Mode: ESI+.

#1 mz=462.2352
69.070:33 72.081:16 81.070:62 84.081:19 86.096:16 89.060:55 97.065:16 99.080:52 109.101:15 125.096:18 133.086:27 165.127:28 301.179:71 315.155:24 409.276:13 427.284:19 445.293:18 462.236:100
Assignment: Fragments with one fitting formula: 125.096 C8H13O+, 109.101 C8H13+, 89.060 C4H9O2+, 86.096 C5H12N+, 84.081 C5H10N+, 81.070 C6H9+, 72.081 C4H10N+, 69.070 C5H9+. Possible markers: 89.060 (polyethylene glycol unit), 86.096 (leucine or isoleucine immonium), 84.081 (lysine or pipecolate immonium). Formula candidates: C21H36NO10+, score 0.15. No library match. Elutes at 181 s.

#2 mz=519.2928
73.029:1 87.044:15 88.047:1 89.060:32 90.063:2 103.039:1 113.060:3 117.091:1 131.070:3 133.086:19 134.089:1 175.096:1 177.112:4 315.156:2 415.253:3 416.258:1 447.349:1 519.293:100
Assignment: Fragments with one fitting formula: 131.070 C6H11O3+, 89.060 C4H9O2+, 87.044 C4H7O2+. Possible markers: 89.060 (polyethylene glycol unit). No confident formula. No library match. Elutes at 183 s.

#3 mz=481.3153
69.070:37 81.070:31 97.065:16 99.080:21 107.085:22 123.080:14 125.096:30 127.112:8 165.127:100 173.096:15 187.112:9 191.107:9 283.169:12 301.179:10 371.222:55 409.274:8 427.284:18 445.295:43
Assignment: Likely Ecdysterone, CC(C)(O)CCC(O)C(C)(O)C1CCC2(O)C3=CC(=O)C4CC(O)C(O)CC4(C)C3CCC12C (C27H44O7, [M+H]+). Class: Steroids and steroid derivatives. Elutes at 183 s.
Candidates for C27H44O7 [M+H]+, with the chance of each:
  75% Ecdysterone, CC(C)(O)CCC(O)C(C)(O)C1CCC2(O)C3=CC(=O)C4CC(O)C(O)CC4(C)C3CCC12C
  3% CC(C)(O)CCC(O)C(C)(O)C1CCC(=O)C23CC(=O)C4CC(O)C(O)CC4(C)C2CCC13C
  22% something else
Fragment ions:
  445.295: C27H41O5+ (loss of 2 H2O)
  427.284: C27H39O4+ (loss of 3 H2O)
  409.274: C27H37O3+ (loss of H8O4)
  191.107: C12H15O2+
  187.112: C13H15O+
  173.096: C12H13O+
  165.127: C11H17O+
  127.112: C8H15O+
  125.096: C8H13O+
  123.080: C8H11O+
  107.085: C8H11+
  99.080: C6H11O+
  97.065: C6H9O+
  81.070: C6H9+
  69.070: C5H9+

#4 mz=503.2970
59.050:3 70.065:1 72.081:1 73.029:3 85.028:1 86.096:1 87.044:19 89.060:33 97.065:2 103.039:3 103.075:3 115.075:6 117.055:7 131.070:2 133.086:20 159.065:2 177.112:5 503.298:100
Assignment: Fragments with one fitting formula: 117.055 C5H9O3+, 103.075 C5H11O2+, 103.039 C4H7O3+, 97.065 C6H9O+, 89.060 C4H9O2+, 87.044 C4H7O2+, 73.029 C3H5O2+, 59.050 C3H7O+. Possible markers: 89.060 (polyethylene glycol unit). Formula candidates: C24H43N2O9+, score 0.14. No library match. Elutes at 184 s.

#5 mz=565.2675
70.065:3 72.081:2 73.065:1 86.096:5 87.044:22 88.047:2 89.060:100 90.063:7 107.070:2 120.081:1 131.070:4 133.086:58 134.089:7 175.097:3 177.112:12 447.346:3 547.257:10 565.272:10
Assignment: Losses from the precursor: H2O to 547.257. Fragments with one fitting formula: 89.060 C4H9O2+, 87.044 C4H7O2+. Possible markers: 89.060 (polyethylene glycol unit). No confident formula. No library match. Elutes at 185 s.

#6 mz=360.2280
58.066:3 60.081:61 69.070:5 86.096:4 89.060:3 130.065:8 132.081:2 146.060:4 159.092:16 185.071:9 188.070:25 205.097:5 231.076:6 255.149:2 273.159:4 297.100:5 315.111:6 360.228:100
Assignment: Ion C20H30N3O3+, likely [M]+ of C20H30N3O3; structure open. Class: Carboxylic acids and derivatives. Elutes at 188 s.
Fragment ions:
  360.228: C20H30N3O3+ (precursor)
  273.159: C16H21N2O2+ (loss of C4H9NO)
  255.149: C16H19N2O+
  231.076: C12H11N2O3+
  205.097: C11H13N2O2+
  188.070: C11H10NO2+
  185.071: C11H9N2O+
  159.092: C10H11N2+
  146.060: C9H8NO+
  132.081: C9H10N+
  130.065: C9H8N+
  86.096: C5H12N+
  69.070: C5H9+
  60.081: C3H10N+
  58.066: C3H8N+

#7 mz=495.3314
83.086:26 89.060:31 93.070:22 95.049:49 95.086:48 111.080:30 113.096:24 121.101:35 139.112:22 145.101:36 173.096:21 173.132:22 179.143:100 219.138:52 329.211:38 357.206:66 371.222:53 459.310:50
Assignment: Losses from the precursor: 2 H2O to 459.310. Fragments with one fitting formula: 173.132 C13H17+, 145.101 C11H13+, 121.101 C9H13+, 113.096 C7H13O+, 95.086 C7H11+, 93.070 C7H9+, 89.060 C4H9O2+, 83.086 C6H11+. Possible markers: 89.060 (polyethylene glycol unit). No confident formula. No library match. Elutes at 197 s.

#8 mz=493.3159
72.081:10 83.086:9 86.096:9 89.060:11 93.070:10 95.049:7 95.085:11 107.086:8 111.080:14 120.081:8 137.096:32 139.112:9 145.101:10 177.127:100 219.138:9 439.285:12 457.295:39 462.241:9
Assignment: Ion C28H45O7+, likely [M+H]+ of C28H44O7; structure open. Class: Steroids and steroid derivatives. Elutes at 200 s.
Candidates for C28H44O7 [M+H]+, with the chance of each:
  20% 24(28)-Dehydromakisterone, C=C(CC(O)C(C)(O)C1CCC2(O)C3=CC(=O)C4CC(O)C(O)CC4(C)C3CCC12C)C(C)(C)O
  16% CC(CO)=C(C)CC(O)C(C)(O)C1CCC2(O)C3=CC(=O)C4CC(O)C(O)CC4(C)C3CCC12C
  64% something else
Fragment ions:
  457.295: C28H41O5+ (loss of 2 H2O)
  439.285: C28H39O4+ (loss of 3 H2O)
  219.138: C14H19O2+
  177.127: C12H17O+
  145.101: C11H13+
  139.112: C9H15O+
  137.096: C9H13O+
  111.080: C7H11O+
  107.086: C8H11+
  95.085: C7H11+
  95.049: C6H7O+
  93.070: C7H9+
  83.086: C6H11+

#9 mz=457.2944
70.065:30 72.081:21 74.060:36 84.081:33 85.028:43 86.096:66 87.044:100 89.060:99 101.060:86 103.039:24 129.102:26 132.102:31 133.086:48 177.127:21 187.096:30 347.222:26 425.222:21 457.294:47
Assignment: Fragments with one fitting formula: 132.102 C6H14NO2+, 103.039 C4H7O3+, 101.060 C5H9O2+, 89.060 C4H9O2+, 87.044 C4H7O2+, 86.096 C5H12N+, 85.028 C4H5O2+, 84.081 C5H10N+, 74.060 C3H8NO+, 72.081 C4H10N+, 70.065 C4H8N+. Possible markers: 89.060 (polyethylene glycol unit), 86.096 (leucine or isoleucine immonium), 84.081 (lysine or pipecolate immonium). No confident formula. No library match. Elutes at 200 s.

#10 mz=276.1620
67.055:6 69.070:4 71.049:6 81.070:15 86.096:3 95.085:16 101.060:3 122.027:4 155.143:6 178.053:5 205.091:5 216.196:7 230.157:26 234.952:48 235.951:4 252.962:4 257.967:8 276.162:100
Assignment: Losses from the precursor: CH2O2 to 230.157. Fragments with one fitting formula: 155.143 C10H19O+, 101.060 C5H9O2+, 95.085 C7H11+, 86.096 C5H12N+, 81.070 C6H9+, 71.049 C4H7O+, 69.070 C5H9+, 67.055 C5H7+. No confident formula. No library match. Elutes at 209 s.

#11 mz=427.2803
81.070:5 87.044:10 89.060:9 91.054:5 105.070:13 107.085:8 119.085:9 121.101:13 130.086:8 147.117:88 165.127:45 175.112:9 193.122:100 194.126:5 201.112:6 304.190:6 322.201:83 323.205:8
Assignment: Ion C22H39N2O6+, likely [M+NH4]+ of C22H35NO6; structure open. Elutes at 213 s.
Fragment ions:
  322.201: C18H28NO4+
  201.112: C10H17O4+
  193.122: C12H17O2+
  175.112: C12H15O+
  165.127: C11H17O+
  147.117: C11H15+
  130.086: C6H12NO2+
  121.101: C9H13+
  119.085: C9H11+
  107.085: C8H11+
  105.070: C8H9+
  91.054: C7H7+
  87.044: C4H7O2+
  81.070: C6H9+

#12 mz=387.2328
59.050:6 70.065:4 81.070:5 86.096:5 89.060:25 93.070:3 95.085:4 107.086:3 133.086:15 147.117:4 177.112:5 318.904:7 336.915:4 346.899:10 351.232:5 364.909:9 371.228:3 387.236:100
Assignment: Fragments with one fitting formula: 147.117 C11H15+, 107.086 C8H11+, 95.085 C7H11+, 93.070 C7H9+, 89.060 C4H9O2+, 86.096 C5H12N+, 81.070 C6H9+, 70.065 C4H8N+, 59.050 C3H7O+. Possible markers: 89.060 (polyethylene glycol unit), 86.096 (leucine or isoleucine immonium), 70.065 (proline immonium). No confident formula. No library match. Elutes at 233 s.

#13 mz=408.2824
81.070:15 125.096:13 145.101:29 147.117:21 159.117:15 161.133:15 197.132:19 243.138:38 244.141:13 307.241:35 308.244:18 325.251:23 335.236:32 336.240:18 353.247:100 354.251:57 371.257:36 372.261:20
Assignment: Likely 3-alpha-7-beta-12-keto, CC(CCC(=O)O)C1CCC2C3C(O)CC4CC(O)CCC4(C)C3CC(=O)C12C or a close isomer (C24H38O5, [M+H]+). Class: Steroids and steroid derivatives. The selected precursor is its M+1 isotope peak. Elutes at 249 s.

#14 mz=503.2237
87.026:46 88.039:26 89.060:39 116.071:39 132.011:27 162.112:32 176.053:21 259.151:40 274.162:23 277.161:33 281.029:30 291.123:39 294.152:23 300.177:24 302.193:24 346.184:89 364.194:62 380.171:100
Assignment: Fragments with one fitting formula: 162.112 C7H16NO3+, 116.071 C5H10NO2+, 89.060 C4H9O2+, 88.039 C3H6NO2+. Possible markers: 89.060 (polyethylene glycol unit). Formula candidates: C23H39N2O6S2+, score 0.08. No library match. Elutes at 255 s.

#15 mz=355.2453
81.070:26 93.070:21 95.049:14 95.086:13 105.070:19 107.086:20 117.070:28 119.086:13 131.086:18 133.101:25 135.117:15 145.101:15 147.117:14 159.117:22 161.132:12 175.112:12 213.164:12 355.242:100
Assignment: Fragments with one fitting formula: 161.132 C12H17+, 159.117 C12H15+, 147.117 C11H15+, 145.101 C11H13+, 135.117 C10H15+, 131.086 C10H11+, 119.086 C9H11+, 117.070 C9H9+, 107.086 C8H11+, 105.070 C8H9+, 95.086 C7H11+, 95.049 C6H7O+, 93.070 C7H9+, 81.070 C6H9+. No confident formula. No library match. Elutes at 262 s.

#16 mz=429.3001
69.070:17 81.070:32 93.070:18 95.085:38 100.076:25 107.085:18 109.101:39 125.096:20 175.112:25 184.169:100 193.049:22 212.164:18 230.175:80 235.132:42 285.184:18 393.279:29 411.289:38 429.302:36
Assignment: Tentative composition C27H41O4+. Elutes at 267 s.
Fragment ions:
  429.302: C27H41O4+ (precursor)
  411.289: C27H39O3+ (loss of H2O)
  393.279: C27H37O2+ (loss of 2 H2O)
  285.184: C19H25O2+
  235.132: C14H19O3+
  193.049: C10H9O4+
  175.112: C12H15O+
  125.096: C8H13O+
  109.101: C8H13+
  107.085: C8H11+
  95.085: C7H11+
  93.070: C7H9+
  81.070: C6H9+
  69.070: C5H9+

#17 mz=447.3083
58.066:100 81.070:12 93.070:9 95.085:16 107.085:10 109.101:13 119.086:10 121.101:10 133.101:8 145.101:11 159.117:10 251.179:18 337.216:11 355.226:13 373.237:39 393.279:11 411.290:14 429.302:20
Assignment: Tentative composition C27H43O5+. A better scan would help confirm this. Elutes at 276 s.
Fragment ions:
  429.302: C27H41O4+ (loss of H2O)
  411.290: C27H39O3+ (loss of 2 H2O)
  393.279: C27H37O2+ (loss of 3 H2O)
  373.237: C23H33O4+ (loss of C4H10O)
  159.117: C12H15+
  145.101: C11H13+
  121.101: C9H13+
  119.086: C9H11+
  109.101: C8H13+
  107.085: C8H11+
  95.085: C7H11+
  93.070: C7H9+
  81.070: C6H9+

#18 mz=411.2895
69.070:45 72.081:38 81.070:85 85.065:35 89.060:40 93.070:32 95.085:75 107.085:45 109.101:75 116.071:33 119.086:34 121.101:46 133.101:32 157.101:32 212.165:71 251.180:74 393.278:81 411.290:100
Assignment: Losses from the precursor: H2O to 393.278. Fragments with one fitting formula: 157.101 C12H13+, 121.101 C9H13+, 119.086 C9H11+, 116.071 C5H10NO2+, 109.101 C8H13+, 107.085 C8H11+, 95.085 C7H11+, 93.070 C7H9+, 89.060 C4H9O2+, 81.070 C6H9+, 72.081 C4H10N+, 69.070 C5H9+. Possible markers: 89.060 (polyethylene glycol unit). No confident formula. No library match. Elutes at 276 s.

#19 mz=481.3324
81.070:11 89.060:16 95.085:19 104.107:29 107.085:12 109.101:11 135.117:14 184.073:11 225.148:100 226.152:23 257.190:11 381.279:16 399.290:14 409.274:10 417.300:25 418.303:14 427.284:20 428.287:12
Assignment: Fragments with one fitting formula: 135.117 C10H15+, 109.101 C8H13+, 107.085 C8H11+, 104.107 C5H14NO+, 95.085 C7H11+, 89.060 C4H9O2+, 81.070 C6H9+. Possible markers: 104.107 (choline), 89.060 (polyethylene glycol unit). No confident formula. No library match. Elutes at 277 s.

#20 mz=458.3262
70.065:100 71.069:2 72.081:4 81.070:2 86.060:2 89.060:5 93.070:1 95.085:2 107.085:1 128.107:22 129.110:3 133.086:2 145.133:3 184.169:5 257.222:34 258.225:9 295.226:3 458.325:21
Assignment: Tentative composition C28H44NO4+. Elutes at 279 s.
Fragment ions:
  458.325: C28H44NO4+ (precursor)
  184.169: C11H22NO+
  128.107: C7H14NO+
  70.065: C4H8N+

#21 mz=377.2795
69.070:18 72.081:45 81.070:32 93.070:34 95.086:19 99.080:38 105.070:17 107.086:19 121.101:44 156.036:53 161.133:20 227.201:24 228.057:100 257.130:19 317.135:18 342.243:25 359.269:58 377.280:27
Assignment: Tentative composition C22H37N2O3+. Elutes at 280 s.
Candidates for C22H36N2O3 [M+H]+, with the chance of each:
  15% CC(=NO)C1CCC2C3CCC4CC(=NO)CCC4(C)C3C(C)(O)CC12C
  85% something else
Fragment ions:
  377.280: C22H37N2O3+ (precursor)
  359.269: C22H35N2O2+ (loss of H2O)
  342.243: C22H32NO2+ (loss of H2O + NH3)
  227.201: C14H27O2+
  161.133: C12H17+
  121.101: C9H13+
  107.086: C8H11+
  105.070: C8H9+
  99.080: C6H11O+
  95.086: C7H11+
  93.070: C7H9+
  81.070: C6H9+
  72.081: C4H10N+
  69.070: C5H9+

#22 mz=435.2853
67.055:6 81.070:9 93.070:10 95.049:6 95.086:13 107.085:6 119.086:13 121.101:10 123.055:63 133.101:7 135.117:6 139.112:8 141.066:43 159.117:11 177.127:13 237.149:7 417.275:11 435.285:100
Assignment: Tentative composition C24H39N2O5+. Elutes at 283 s.
Fragment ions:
  435.285: C24H39N2O5+ (precursor)
  417.275: C24H37N2O4+ (loss of H2O)
  237.149: C14H21O3+
  177.127: C12H17O+
  159.117: C12H15+
  141.066: C6H9N2O2+
  139.112: C9H15O+
  135.117: C10H15+
  123.055: C6H7N2O+
  121.101: C9H13+
  119.086: C9H11+
  107.085: C8H11+
  95.086: C7H11+
  95.049: C6H7O+
  93.070: C7H9+
  81.070: C6H9+
  67.055: C5H7+

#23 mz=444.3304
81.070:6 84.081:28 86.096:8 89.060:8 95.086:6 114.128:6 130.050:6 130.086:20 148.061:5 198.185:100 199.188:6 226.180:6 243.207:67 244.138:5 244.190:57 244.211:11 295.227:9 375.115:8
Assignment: Fragments with one fitting formula: 130.086 C6H12NO2+, 130.050 C5H8NO3+, 114.128 C7H16N+, 95.086 C7H11+, 89.060 C4H9O2+, 86.096 C5H12N+, 84.081 C5H10N+, 81.070 C6H9+. Possible markers: 84.081 (lysine or pipecolate immonium). No confident formula. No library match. Elutes at 283 s.

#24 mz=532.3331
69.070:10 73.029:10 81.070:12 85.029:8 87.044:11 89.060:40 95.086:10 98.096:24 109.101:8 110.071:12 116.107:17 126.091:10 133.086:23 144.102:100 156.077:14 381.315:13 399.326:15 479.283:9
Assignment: Fragments with one fitting formula: 144.102 C7H14NO2+, 109.101 C8H13+, 98.096 C6H12N+, 95.086 C7H11+, 89.060 C4H9O2+, 87.044 C4H7O2+, 85.029 C4H5O2+, 81.070 C6H9+, 73.029 C3H5O2+, 69.070 C5H9+. Possible markers: 89.060 (polyethylene glycol unit). No confident formula. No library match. Elutes at 283 s.

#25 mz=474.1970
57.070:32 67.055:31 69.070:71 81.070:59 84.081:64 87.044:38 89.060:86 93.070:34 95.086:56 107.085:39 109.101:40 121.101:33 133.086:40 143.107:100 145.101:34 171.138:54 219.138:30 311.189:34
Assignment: Formula candidates: C21H32NO11+, score 0.88. Under C21H32NO11+: assigned ions: 219.138 C14H19O2+, 171.138 C10H19O2+, 145.101 C11H13+, 143.107 C8H15O2+, 121.101 C9H13+, 109.101 C8H13+, 107.085 C8H11+, 95.086 C7H11+, 93.070 C7H9+, 89.060 C4H9O2+, 87.044 C4H7O2+, 81.070 C6H9+, 69.070 C5H9+, 67.055 C5H7+, 57.070 C4H9+. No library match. Elutes at 286 s.

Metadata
Source: Homo sapiens
Instrument: Q Exactive
Study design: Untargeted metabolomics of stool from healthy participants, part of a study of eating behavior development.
Clinical group: healthy
Material: stool
Extract: ethanol-water (9:1)
Method: C18 RP-UHPLC, Q Exactive, positive mode
Project: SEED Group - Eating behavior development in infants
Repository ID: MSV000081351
